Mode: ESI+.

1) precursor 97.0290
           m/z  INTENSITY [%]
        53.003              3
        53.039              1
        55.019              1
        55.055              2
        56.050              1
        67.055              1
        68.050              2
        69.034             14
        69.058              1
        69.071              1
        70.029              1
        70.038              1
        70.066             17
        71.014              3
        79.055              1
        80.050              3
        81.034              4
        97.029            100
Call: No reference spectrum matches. Formula: undetermined. Neutral losses: CO to 69.034. By mass alone: 81.034 C5H5O+. RT 263 s.

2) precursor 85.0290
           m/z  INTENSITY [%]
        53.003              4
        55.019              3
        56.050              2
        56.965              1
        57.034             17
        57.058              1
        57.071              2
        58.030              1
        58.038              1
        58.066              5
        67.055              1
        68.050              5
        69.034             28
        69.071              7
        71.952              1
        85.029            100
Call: Ion formula probably C4H5O2+. RT 264 s.

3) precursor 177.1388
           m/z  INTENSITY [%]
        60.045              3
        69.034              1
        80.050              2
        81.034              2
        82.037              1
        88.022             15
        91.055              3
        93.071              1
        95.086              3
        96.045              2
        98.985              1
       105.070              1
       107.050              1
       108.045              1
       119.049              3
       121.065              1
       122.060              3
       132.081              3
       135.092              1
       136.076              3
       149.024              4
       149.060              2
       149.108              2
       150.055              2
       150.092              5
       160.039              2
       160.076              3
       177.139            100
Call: Ion formula probably C11H17N2+. The call may need more than this one scan. RT 266 s.

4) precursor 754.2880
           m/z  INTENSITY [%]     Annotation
        84.045             21      C4H6NO+
        96.045              6      C5H6NO+
        98.061              6      C5H8NO+
       109.029              3
       126.055             45     C6H8NO2+
       127.059              3
       138.055            100     C7H8NO2+
       139.059              8
       144.066             19    C6H10NO3+
       168.066             19    C8H10NO3+
       186.076             17    C8H12NO4+
       204.087              4
       276.108             60   C11H18NO7+
       277.112              8
       294.119              9   C11H20NO8+
       479.188             32 C19H31N2O12+
       480.192              8
Call: [M+H-H2O]+ of C30H49N3O20; a weak lead is CC(=O)NC1C(OC2C(CO)OC(O)C(NC(C)=O)C2OC(C)C(=O)O)OC(CO)C(OC2OC(CO)C(O)C(OC(C)C(=O)O)C2NC(C)=O)C1O or something close to it. Class: Organooxygen compounds. Confidence 0.52. RT 266 s.
Structure candidates for C30H49N3O20 [M+H-H2O]+, most likely first: CC(=O)NC1C(OC2C(CO)OC(O)C(NC(C)=O)C2OC(C)C(=O)O)OC(CO)C(OC2OC(CO)C(O)C(OC(C)C(=O)O)C2NC(C)=O)C1O, p=17%; something else, p=83%

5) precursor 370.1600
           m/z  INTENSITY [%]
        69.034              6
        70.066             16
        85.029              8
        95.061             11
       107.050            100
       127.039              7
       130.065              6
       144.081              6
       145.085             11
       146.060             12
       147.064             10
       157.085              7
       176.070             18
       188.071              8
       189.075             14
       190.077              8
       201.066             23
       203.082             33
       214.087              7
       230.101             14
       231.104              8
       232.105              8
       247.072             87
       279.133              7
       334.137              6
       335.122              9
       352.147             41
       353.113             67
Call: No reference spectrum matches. Formula: undetermined. By mass alone: 144.081 C10H10N+, 130.065 C9H8N+, 127.039 C6H7O3+, 107.050 C7H7O+, 95.061 C5H7N2+, 85.029 C4H5O2+, 70.066 C4H8N+, 69.034 C4H5O+. Often a marker: 70.066 (proline immonium); isomers are possible. RT 267 s.

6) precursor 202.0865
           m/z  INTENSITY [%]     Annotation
        60.082              3
        70.066              8       C4H8N+
        71.050              2
        80.050              6       C5H6N+
        81.034              2
        83.050              2
        86.061              5      C4H8NO+
        86.097              3
        87.045              2
        97.029              3
       107.050              3
       108.045              6 C6H6NO+ (C6H6O lost)
       112.076              5
       125.024              3
       126.055             79 C6H8NO2+ (C6H4 lost)
       127.059              8
       135.092              2
       138.092              4
       142.087              5
       153.103              3
       156.102             19
       156.138              7
       157.105              2
       175.088              3
       176.071              3 C10H10NO2+ (C2H2 lost)
       184.098              4
       184.134              2
       202.087            100 C12H12NO2+ (precursor)
Call: C12H12NO2+; most likely C12H11NO2 as [M+H]+. No structure assigned. Confidence 0.77. RT 267 s.

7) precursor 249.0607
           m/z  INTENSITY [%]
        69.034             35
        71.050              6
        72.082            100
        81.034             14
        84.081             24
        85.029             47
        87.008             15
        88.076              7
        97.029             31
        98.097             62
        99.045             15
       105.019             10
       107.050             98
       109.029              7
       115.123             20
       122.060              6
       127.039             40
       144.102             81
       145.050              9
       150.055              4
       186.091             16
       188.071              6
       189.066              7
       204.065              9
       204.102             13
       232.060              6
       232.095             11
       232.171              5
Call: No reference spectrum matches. Formula: undetermined. Neutral losses: C6H10O5 to 87.008. By mass alone: 127.039 C6H7O3+, 122.060 C7H8NO+, 109.029 C6H5O2+, 105.019 C3H5O4+, 99.045 C5H7O2+, 97.029 C5H5O2+, 87.008 C3H3O3+, 85.029 C4H5O2+, 81.034 C5H5O+, 71.050 C4H7O+, 69.034 C4H5O+. RT 267 s.

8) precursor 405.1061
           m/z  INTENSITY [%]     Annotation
        69.034              3
        70.066              7       C4H8N+
        72.082              4      C4H10N+
        84.081              3      C5H10N+
        85.029              5      C4H5O2+
        86.097              3
       100.076              4     C5H10NO+
       107.050             11       C7H7O+
       110.072              3
       121.065              4       C8H9O+
       127.039              3      C6H7O3+
       137.060             13      C8H9O2+
       149.060             11      C9H9O2+
       156.102              4    C8H14NO2+
       156.138              3
       161.060              5     C10H9O2+
       167.071             60     C9H11O3+
       175.076              3    C11H11O2+
       177.055             24     C10H9O3+
       203.070             11
       209.082             14    C11H13O4+
       221.081             10    C12H13O4+
       227.092             65    C11H15O5+
       243.121              3
       245.085              3
       273.082              4
       299.160              3
       405.106            100 C17H22KN2O7+ (precursor)
Call: Tentatively 1-beta-D-Glucopyranosyl-L-tryptophan, NC(Cc1cn(C2OC(CO)C(O)C(O)C2O)c2ccccc12)C(=O)O (C17H22N2O7, [M+K]+). Class: Nucleoside and nucleotide analogues. This ion alone may not settle the call. Confidence 0.62. RT 268 s.

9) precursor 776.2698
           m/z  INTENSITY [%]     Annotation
        83.011              3    C2H4NaO2+
        85.029              2      C4H5O2+
       109.029              2      C6H5O2+
       113.021              6    C3H6NaO3+
       127.040              3      C6H7O3+
       138.055              6     C7H8NO2+
       154.088              1
       175.228              1
       187.060              3     C8H11O5+
       205.073              2     C8H13O6+
       208.059             14  C8H11NNaO4+
       226.070             19  C8H13NNaO5+
       227.074              2
       244.080              2  C8H15NNaO6+
       298.090             25
       411.141              3  C18H23N2O9+
       429.149             39 C16H26N2NaO10+
       430.153              8
       501.172             29 C19H30N2NaO12+
       502.174              8
       704.248              3
       776.271            100 C30H47N3NaO19+ (precursor)
Call: Ion formula probably C30H47N3NaO19+. Confidence 0.54. RT 268 s.
Structure candidates for C30H47N3O19 [M+Na]+, most likely first: CC(=O)NC1C(OC2C3COC(O3)C(NC(C)=O)C2OC(C)C(=O)O)OC(CO)C(OC2OC(CO)C(O)C(OC(C)C(=O)O)C2NC(C)=O)C1O (in silico), p=15%; something else, p=85%

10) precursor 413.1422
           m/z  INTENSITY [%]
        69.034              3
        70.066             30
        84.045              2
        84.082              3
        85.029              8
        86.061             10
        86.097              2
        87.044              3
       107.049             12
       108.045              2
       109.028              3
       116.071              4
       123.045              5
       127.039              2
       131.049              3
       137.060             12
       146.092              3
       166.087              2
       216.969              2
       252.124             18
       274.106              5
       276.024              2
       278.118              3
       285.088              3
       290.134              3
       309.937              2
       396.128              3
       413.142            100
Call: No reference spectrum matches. Formula: undetermined. By mass alone: 123.045 C7H7O2+, 116.071 C5H10NO2+, 109.028 C6H5O2+, 108.045 C6H6NO+, 107.049 C7H7O+, 87.044 C4H7O2+, 86.097 C5H12N+, 86.061 C4H8NO+, 85.029 C4H5O2+, 84.082 C5H10N+, 84.045 C4H6NO+, 70.066 C4H8N+, 69.034 C4H5O+. Often a marker: 70.066 (proline immonium); isomers are possible. RT 268 s.

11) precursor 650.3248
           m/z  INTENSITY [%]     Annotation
        70.066              5       C4H8N+
        72.081             29      C4H10N+
        76.093              4
        84.045             29      C4H6NO+
        84.082             65      C5H10N+
        85.029              8      C4H5O2+
        96.044              8      C5H6NO+
        98.061              5      C5H8NO+
       125.163              4
       126.056             37     C6H8NO2+
       127.039              5      C6H7O3+
       129.103             31    C6H13N2O+
       130.087             74    C6H12NO2+
       131.090              4
       138.055             77     C7H8NO2+
       139.059              5
       144.065              6    C6H10NO3+
       144.102             49    C7H14NO2+
       147.113             72   C6H15N2O2+
       168.066             10    C8H10NO3+
       186.076              5    C8H12NO4+
       258.145             10
       276.157              6  C11H22N3O5+
       447.243             38
       448.252              7 C16H38N3O11+
       632.308              8
       650.324            100 C27H48N5O13+ (precursor)
Call: Ion formula probably C27H48N5O13+. Confidence 0.51. RT 269 s.

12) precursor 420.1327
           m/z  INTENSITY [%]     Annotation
        98.991              3
       100.022             11      C4H6NS+
       107.050             45       C7H7O+
       108.053              3
       122.037              3
       137.060            100      C8H9O2+
       138.063             10
       142.033              2
       146.027             18    C5H8NO2S+
       158.027              3
       171.012              3
       188.038              9   C7H10NO3S+
       230.049              2
       248.059             13   C9H14NO5S+
       266.070             48   C9H16NO6S+
       267.073              5
       402.124              3
       420.129              5
Call: C17H26NO9S+; most likely C17H25NO9S as [M+H]+. No structure assigned. Confidence 0.89. RT 269 s.

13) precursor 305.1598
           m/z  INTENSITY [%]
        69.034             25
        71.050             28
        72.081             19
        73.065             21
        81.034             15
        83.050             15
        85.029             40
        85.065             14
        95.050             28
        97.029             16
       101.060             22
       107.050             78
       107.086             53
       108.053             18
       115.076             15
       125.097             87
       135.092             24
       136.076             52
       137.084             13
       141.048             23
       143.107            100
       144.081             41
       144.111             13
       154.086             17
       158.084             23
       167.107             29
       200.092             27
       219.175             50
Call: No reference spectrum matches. Formula: undetermined. Neutral losses: C6H10O5 to 143.107, C6H12O6 to 125.097. By mass alone: 144.081 C10H10N+, 143.107 C8H15O2+, 136.076 C8H10NO+, 135.092 C8H11N2+, 125.097 C8H13O+, 115.076 C6H11O2+, 107.086 C8H11+, 101.060 C5H9O2+, 97.029 C5H5O2+, 95.050 C6H7O+, 85.065 C5H9O+, 85.029 C4H5O2+, 83.050 C5H7O+, 81.034 C5H5O+, 73.065 C4H9O+, 72.081 C4H10N+. Often a marker: 136.076 (tyrosine immonium); isomers are possible. RT 270 s.

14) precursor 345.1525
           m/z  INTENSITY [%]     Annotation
        72.081              3
        86.097              3
        97.029              2
       107.050             33       C7H7O+
       122.037              2
       137.060             58      C8H9O2+
       138.064              5
       166.087              2
       183.100              2
       183.113              2
       191.071              2    C11H11O3+
       203.053              3   C6H12NaO6+
       253.087              2
       265.086              2
       285.113              1
       309.113              3
       328.137              2
       345.153            100 C14H26NaO8+ (precursor)
Call: C14H26NaO8+; most likely C14H26O8 as [M+Na]+. No structure assigned. Confidence 0.81. RT 270 s.

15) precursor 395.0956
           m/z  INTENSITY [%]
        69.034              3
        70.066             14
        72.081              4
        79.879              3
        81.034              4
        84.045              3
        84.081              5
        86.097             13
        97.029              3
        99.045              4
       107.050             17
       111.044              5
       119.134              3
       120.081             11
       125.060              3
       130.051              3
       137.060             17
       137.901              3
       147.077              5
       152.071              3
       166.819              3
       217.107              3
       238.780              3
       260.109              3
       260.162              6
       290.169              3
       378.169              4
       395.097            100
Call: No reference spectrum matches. Formula: undetermined. By mass alone: 152.071 C8H10NO2+, 147.077 C5H11N2O3+, 130.051 C5H8NO3+, 120.081 C8H10N+, 111.044 C6H7O2+, 107.050 C7H7O+, 99.045 C5H7O2+, 97.029 C5H5O2+, 86.097 C5H12N+, 84.081 C5H10N+, 84.045 C4H6NO+, 81.034 C5H5O+, 72.081 C4H10N+, 70.066 C4H8N+, 69.034 C4H5O+. Often a marker: 120.081 (phenylalanine immonium), 86.097 (leucine or isoleucine immonium), 84.081 (lysine or pipecolate immonium); isomers are possible. RT 270 s.

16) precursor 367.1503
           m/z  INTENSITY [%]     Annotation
        85.029              9      C4H5O2+
       118.066             17       C8H8N+
       127.039              6      C6H7O3+
       130.066             34       C9H8N+
       132.081             22      C9H10N+
       144.081             40     C10H10N+
       146.060             77      C9H8NO+
       156.081             38     C11H10N+
       168.081             17     C12H10N+
       170.060             15     C11H8NO+
       172.061              9    C7H10NO4+
       183.092             16    C12H11N2+
       188.071             74   C11H10NO2+
       189.074              9
       202.086             11   C12H12NO2+
       218.066             12    C8H12NO6+
       229.098             75  C13H13N2O2+
       230.101             14
       258.113             11   C15H16NO3+
       271.108              8 C15H15N2O3+ (C2H8O4 lost)
       276.123             13 C15H18NO4+ (C2H5NO3 lost)
       303.135              8 C16H19N2O4+ (CH2O2 + H2O lost)
       331.130             15 C17H19N2O5+ (2 H2O lost)
       332.111             21
       333.116              7
       349.140            100 C17H21N2O6+ (H2O lost)
       350.143             33
       367.151             25 C17H23N2O7+ (precursor)
Call: Tentatively 1-beta-D-Glucopyranosyl-L-tryptophan, NC(Cc1cn(C2OC(CO)C(O)C(O)C2O)c2ccccc12)C(=O)O (C17H22N2O7, [M+H]+). Class: Nucleoside and nucleotide analogues. Confidence 0.57. RT 271 s.
Structure candidates for C17H22N2O7 [M+H]+, most likely first: 1-beta-D-Glucopyranosyl-L-tryptophan, NC(Cc1cn(C2OC(CO)C(O)C(O)C2O)c2ccccc12)C(=O)O, p=57%; Tryptophan 2-C-mannoside, NC(Cc1c(C2OC(CO)C(O)C(O)C2O)[nH]c2ccccc12)C(=O)O, p=9%; something else, p=34%

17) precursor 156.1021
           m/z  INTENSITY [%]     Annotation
        67.055              5 C5H7+ (C3H7NO2 lost)
        69.034              3
        69.071              4 C5H9+ (C3H5NO2 lost)
        79.055              7 C6H7+ (C2H7NO2 lost)
        82.066              3
        83.050              3
        85.029              3
        93.071             21 C7H9+ (CH5NO2 lost)
        95.050              3
        95.073              3
        95.086              5 C7H11+ (CH3NO2 lost)
        96.045              3
        97.029              5 C5H5O2+ (C3H9N lost)
        97.065             16 C6H9O+ (C2H5NO lost)
       110.061             10 C6H8NO+ (C2H6O lost)
       110.072              9
       110.097             15 C7H12N+ (CH2O2 lost)
       111.044              5 C6H7O2+ (C2H7N lost)
       111.081             20 C7H11O+ (CH3NO lost)
       121.065              4 C8H9O+ (H2O + NH3 lost)
       128.108              3
       129.070             12
       138.055              4
       138.092            100 C8H12NO+ (H2O lost)
       139.075             17 C8H11O2+ (NH3 lost)
       139.086              5
       139.095             15
       156.102             39 C8H14NO2+ (precursor)
Call: Composition C8H14NO2+; not identified further. A better scan would help confirm this. Confidence 0.98. RT 272 s.

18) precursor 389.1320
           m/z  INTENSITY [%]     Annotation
        70.066              2
        72.081              3      C4H10N+
        84.081              3
        86.097              3
        96.006              3
        97.029              3
        98.097              3
       107.050             83       C7H7O+
       113.021              3
       127.039              2
       137.060              2
       143.032              5    C4H8NaO4+
       152.057             41    C4H10NO5+
       182.058              5   C10H9NNaO+
       201.061              4
       202.068              3
       210.053              5  C11H9NNaO2+
       227.079              7 C11H12N2NaO2+
       258.099             11   C11H16NO6+
       269.090              8 C13H14N2NaO3+
       270.092              2
       309.121              3
       371.121              3
       389.133            100 C17H22N2NaO7+ (precursor)
Call: Ion formula probably C17H22N2NaO7+. This ion alone may not settle the call. Confidence 0.77. RT 272 s.

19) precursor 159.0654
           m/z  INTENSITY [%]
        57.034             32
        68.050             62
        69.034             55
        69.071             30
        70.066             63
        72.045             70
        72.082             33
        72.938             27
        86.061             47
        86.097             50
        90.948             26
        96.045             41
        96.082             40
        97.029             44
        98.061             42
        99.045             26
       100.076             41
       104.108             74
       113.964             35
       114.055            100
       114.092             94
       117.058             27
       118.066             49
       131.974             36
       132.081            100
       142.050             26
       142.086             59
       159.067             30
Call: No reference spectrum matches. Formula: undetermined. Neutral losses: C2H4O2 to 99.045. By mass alone: 114.055 C5H8NO2+, 99.045 C5H7O2+, 98.061 C5H8NO+, 97.029 C5H5O2+, 96.082 C6H10N+, 96.045 C5H6NO+, 86.061 C4H8NO+, 69.071 C5H9+. RT 273 s.

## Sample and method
Source: Cyrtopodium glutiniferum
MS platform: Q Exactive Plus
Preparation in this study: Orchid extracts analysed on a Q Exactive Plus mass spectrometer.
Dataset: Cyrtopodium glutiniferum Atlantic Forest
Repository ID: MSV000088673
